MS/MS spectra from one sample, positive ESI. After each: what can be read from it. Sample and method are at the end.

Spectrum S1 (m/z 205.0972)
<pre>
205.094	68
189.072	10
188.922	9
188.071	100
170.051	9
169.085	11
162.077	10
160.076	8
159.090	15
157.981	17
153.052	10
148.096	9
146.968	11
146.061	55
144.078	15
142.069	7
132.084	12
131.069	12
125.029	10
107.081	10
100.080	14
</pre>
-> Mass differences fit NH3 to 188.071, CH2O2 to 159.090. Formula candidates: C11H13N2O2+ 0.98. If right, neutral C11H12N2O2, [M+H]+. Assuming C11H13N2O2+: assigned ions: 188.071 C11H10NO2+, 160.076 C10H10NO+, 159.090 C10H11N2+, 146.061 C9H8NO+. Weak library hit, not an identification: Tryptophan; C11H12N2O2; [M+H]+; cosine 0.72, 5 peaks. Elutes at 67 s.

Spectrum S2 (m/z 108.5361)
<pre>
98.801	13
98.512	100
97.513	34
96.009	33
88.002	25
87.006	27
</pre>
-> Reads as inorganic or metal-containing ion. This scan alone may not settle the call. Elutes at 72 s.

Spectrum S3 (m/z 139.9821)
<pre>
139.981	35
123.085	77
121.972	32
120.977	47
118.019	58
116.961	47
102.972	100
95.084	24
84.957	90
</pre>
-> Reads as inorganic or metal-containing ion. This scan alone may not settle the call. Elutes at 121 s.

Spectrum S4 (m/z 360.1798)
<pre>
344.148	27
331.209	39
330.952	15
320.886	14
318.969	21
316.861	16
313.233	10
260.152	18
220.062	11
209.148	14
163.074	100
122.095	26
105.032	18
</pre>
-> Tentative composition C20H26NO5+. This scan alone may not settle the call. Much of the strong signal is not assigned to this ion. Elutes at 78 s.

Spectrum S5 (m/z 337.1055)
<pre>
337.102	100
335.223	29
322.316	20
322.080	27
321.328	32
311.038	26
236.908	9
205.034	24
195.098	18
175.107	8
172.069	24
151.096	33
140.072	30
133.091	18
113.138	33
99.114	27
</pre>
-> Tentative composition C18H18NaO5+. Another ion of the same compound would help confirm this. Much of the strong signal is not assigned to this ion. Elutes at 75 s.

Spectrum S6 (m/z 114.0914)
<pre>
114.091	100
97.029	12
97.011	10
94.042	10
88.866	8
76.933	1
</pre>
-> Tentative composition C6H12NO+. Elutes at 88 s.

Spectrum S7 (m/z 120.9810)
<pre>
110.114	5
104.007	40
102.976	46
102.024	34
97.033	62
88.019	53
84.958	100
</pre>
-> Reads as inorganic or metal-containing ion. This scan alone may not settle the call. Elutes at 107 s.

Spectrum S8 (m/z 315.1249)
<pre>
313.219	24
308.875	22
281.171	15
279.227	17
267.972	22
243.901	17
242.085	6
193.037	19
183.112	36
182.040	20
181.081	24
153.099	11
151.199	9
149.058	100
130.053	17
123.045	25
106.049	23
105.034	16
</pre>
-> Tentative composition C18H19O5+. This scan alone may not settle the call. Much of the strong signal is not assigned to this ion. Elutes at 66 s.

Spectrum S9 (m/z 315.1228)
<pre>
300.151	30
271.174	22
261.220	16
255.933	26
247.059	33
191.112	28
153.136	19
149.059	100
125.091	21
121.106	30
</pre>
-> Tentative composition C18H19O5+. Much of the strong signal is not assigned to this ion. Elutes at 111 s.

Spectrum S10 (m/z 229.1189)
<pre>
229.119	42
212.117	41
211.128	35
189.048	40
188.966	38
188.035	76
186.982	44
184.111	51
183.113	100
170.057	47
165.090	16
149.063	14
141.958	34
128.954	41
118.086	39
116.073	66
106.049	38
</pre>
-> Composition C10H17N2O4+; not identified further. This scan alone may not settle the call. Elutes at 94 s.

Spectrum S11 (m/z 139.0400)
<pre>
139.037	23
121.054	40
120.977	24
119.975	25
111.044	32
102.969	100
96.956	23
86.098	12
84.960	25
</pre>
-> Mass differences fit CO to 111.044. Elutes at 97 s.

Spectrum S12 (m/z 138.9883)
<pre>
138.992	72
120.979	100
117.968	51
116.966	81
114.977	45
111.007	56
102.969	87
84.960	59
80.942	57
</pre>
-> Reads as inorganic or metal-containing ion. This scan alone may not settle the call. Elutes at 67 s.

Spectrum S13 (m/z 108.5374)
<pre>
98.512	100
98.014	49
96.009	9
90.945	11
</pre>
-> Reads as inorganic or metal-containing ion. This scan alone may not settle the call. Elutes at 90 s.

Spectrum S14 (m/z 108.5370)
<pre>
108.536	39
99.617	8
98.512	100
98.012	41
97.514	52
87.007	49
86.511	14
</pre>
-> Reads as inorganic or metal-containing ion. This scan alone may not settle the call. Elutes at 92 s.

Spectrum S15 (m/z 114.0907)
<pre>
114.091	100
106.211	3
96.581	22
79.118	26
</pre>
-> Tentative composition C6H12NO+. This scan alone may not settle the call. Elutes at 79 s.

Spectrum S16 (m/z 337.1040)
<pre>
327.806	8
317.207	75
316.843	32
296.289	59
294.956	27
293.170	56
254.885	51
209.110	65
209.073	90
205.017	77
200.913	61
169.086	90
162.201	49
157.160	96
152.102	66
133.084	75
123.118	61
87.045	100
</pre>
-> Fragments with one fitting formula: 157.160 C10H21O+, 87.045 C4H7O2+. Elutes at 102 s.

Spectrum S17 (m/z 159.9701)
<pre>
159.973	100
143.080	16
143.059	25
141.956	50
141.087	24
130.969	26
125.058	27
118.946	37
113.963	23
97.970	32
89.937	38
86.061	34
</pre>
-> Reads as inorganic or metal-containing ion. This scan alone may not settle the call. Elutes at 118 s.

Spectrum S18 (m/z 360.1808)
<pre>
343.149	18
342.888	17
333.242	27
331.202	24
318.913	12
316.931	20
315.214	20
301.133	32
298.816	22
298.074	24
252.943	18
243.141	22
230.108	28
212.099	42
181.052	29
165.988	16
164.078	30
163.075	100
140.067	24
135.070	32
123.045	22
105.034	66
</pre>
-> Tentative composition C20H26NO5+. Much of the strong signal is not assigned to this ion. Elutes at 103 s.

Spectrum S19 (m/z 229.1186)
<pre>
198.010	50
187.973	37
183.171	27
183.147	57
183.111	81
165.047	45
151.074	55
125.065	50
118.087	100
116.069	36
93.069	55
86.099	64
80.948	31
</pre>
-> Tentative composition C10H17N2O4+. This scan alone may not settle the call. Elutes at 73 s.

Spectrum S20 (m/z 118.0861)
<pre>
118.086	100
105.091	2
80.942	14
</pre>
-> Tentative composition C5H12NO2+. This scan alone may not settle the call. Elutes at 119 s.

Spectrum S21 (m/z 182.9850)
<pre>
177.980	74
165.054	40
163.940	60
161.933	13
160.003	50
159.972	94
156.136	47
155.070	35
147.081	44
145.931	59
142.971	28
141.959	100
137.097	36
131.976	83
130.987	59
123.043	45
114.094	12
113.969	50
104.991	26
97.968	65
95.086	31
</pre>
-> Reads as inorganic or metal-containing ion. This scan alone may not settle the call. Elutes at 83 s.

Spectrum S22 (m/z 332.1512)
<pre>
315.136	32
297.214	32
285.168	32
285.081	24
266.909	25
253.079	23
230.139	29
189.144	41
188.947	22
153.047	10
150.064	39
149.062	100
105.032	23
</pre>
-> Tentative composition C18H22NO5+. This scan alone may not settle the call. Much of the strong signal is not assigned to this ion. Elutes at 93 s.

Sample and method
Organism: Homo sapiens
Acquired on: maXis
Method: C18 positive ESI, maXis Q-TOF
Material: skin swab, Arm
Time: week 8
Clinical group: healthy
Treatment: personal products resumed
Study: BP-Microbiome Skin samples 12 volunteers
